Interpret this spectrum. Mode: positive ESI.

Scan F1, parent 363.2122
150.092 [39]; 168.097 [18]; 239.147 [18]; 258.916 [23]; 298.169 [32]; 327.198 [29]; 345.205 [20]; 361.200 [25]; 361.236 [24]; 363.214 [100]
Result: Best ion formula, uncertain: C21H31O5+. A better scan would help confirm this. It comes off at 188 s.

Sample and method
Organism or sample type: Homo sapiens
Mass spectrometer: maXis
Study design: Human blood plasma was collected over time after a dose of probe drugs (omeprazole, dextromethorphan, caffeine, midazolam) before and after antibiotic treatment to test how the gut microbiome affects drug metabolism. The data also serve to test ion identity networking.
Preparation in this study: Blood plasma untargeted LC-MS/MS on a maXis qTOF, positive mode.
Run details: treatment: probe drugs (omeprazole, dextromethorphan, caffeine, midazolam); time: 300 min after dosing; clinical group: before antibiotics; material: blood plasma; method: LC-MS/MS positive mode maXis
Title: INN - Drug Metabolism Blood
MassIVE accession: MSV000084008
